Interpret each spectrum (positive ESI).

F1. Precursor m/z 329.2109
strong (>30%): 269.1899 [C19H25O+ (loss of C2H4O2)] 297.1843 329.2103 [C21H29O3+ (precursor)]
medium (5-30%): 81.0705 [C6H9+] 95.0860 [C7H11+] 105.0703 [C8H9+] 133.1012 [C10H13+] 171.1167 [C13H15+] 213.1273 [C15H17O+] 255.1745 [C18H23O+ (loss of C3H6O2)]
-> Ion formula C21H29O3+; adduct and structure open. RT 10.6 min.

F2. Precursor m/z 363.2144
strong (>30%): 289.1580 363.2166 [C19H32NaO5+ (precursor)]
medium (5-30%): 81.0703 [C6H9+] 95.0861 [C7H11+] 105.0703 [C8H9+] 107.0859 [C8H11+] 109.1014 [C8H13+] 123.0806 [C8H11O+] 129.0545 [C6H9O3+] 314.1825
-> Likely formula C19H32O5 ([M+Na]+, ion C19H32NaO5+). Another ion of the same compound would help confirm this. RT 10.6 min.

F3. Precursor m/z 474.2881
strong (>30%): 81.0705 [C6H9+] 91.0547 [C7H7+] 105.0702 [C8H9+] 119.0163 [C4H7O2S+] 119.0857 [C9H11+] 133.1012 [C10H13+] 173.1325 [C13H17+] 425.2350
medium (5-30%): 131.0856 [C10H11+] 159.1169 [C12H15+]
-> Likely formula C24H40O6S ([M+NH4]+, ion C24H44NO6S+). RT 10.6 min.

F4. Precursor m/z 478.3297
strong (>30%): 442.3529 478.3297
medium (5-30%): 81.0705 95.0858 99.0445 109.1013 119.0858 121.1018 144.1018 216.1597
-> Low-mass fragments fit 144.1018 C7H14NO2+, 121.1018 C9H13+, 119.0858 C9H11+, 109.1013 C8H13+, 99.0445 C5H7O2+, 95.0858 C7H11+, 81.0705 C6H9+. No formula scored well. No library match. RT 10.6 min.

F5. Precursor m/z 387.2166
strong (>30%): 127.0755 [C7H11O2+] 133.1012 [C10H13+] 149.0596 [C9H9O2+] 175.0753 [C11H11O2+] 189.0909 [C12H13O2+] 199.1117 [C14H15O+] 217.0858 [C13H13O3+] 337.1797 [C22H25O3+ (loss of CH6O2)] 341.2110 [C22H29O3+ (loss of CH2O2)] 369.2057
-> Ion formula C23H31O5+; adduct and structure open. RT 10.6 min.

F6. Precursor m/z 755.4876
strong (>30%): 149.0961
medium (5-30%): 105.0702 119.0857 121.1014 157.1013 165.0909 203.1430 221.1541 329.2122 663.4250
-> Low-mass fragments fit 157.1013 C12H13+, 149.0961 C10H13O+, 121.1014 C9H13+, 119.0857 C9H11+, 105.0702 C8H9+. No formula scored well. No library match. RT 10.6 min.

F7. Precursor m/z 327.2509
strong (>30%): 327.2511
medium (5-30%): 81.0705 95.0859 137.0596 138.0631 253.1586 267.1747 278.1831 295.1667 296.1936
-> Best ion formula, uncertain: C17H36NaO4+. Another ion of the same compound would help confirm this. RT 10.6 min.

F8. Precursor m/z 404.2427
strong (>30%): 133.1014 [C10H13+] 199.1116 [C14H15O+] 217.0858 [C13H13O3+] 337.1798 [C22H25O3+ (loss of CH9NO2)] 341.2105 369.2053
medium (5-30%): 127.0756 [C7H11O2+] 249.1119 [C14H17O4+] 269.1531 309.1860 [C21H25O2+ (loss of C2H9NO3)]
-> Likely formula C23H30O5 ([M+NH4]+, ion C23H34NO5+). RT 10.6 min.

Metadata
Source given for the study: environmental samples
Mass spectrometer: Q Exactive
Study design: Dissolved organic matter from seawater collected during a student cruise in the California Current Ecosystem was extracted on PPL cartridges and profiled by LC-MS.
Preparation in this study: Seawater dissolved organic matter extracted by solid-phase extraction on PPL cartridges; analysed by LC-MS on a Q Exactive.
Setting: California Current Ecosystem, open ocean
Extract: solid-phase extraction, PPL cartridge
Material: seawater dissolved organic matter
Study: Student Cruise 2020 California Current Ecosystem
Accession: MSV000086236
